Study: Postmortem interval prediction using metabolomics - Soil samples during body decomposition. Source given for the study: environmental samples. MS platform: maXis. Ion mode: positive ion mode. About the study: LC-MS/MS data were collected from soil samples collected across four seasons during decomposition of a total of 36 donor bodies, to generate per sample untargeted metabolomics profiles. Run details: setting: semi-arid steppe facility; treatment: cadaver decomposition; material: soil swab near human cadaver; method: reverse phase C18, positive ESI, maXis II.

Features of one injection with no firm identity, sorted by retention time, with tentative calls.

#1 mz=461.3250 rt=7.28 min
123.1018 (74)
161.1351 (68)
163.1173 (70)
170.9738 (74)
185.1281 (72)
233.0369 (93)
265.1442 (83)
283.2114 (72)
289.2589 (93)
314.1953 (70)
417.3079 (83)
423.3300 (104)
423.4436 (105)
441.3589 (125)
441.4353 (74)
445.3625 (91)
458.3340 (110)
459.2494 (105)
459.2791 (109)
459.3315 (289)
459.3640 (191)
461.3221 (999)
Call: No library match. No formula scored well.

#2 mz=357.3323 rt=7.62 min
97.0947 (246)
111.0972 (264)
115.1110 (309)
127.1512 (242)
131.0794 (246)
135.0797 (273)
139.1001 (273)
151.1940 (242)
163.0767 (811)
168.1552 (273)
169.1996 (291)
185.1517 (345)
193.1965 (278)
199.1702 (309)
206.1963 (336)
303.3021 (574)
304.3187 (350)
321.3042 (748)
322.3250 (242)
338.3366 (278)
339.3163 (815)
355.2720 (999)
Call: Ion formula probably C22H45O3+. A better scan would help confirm this. Some main peaks are unassigned, so the spectrum may be mixed.

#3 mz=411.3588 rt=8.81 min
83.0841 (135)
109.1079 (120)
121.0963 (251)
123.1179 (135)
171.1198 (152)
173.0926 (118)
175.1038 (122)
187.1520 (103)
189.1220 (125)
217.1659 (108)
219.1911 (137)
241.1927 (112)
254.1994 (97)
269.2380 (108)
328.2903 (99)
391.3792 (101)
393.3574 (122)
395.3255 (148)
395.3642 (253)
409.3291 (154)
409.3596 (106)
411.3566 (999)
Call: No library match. No formula scored well. Fragments with one fitting formula: 123.1179 C9H15+, 83.0841 C6H11+.

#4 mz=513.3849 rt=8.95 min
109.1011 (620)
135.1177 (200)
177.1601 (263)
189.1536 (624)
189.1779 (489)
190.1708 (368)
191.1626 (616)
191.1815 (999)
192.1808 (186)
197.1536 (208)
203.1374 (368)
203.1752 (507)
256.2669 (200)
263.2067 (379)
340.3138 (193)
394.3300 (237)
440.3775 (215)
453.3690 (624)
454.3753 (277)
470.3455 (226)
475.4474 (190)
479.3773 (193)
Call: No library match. No formula scored well. Neutral losses: C2H4O2 to 453.3690. Fragments with one fitting formula: 135.1177 C10H15+.
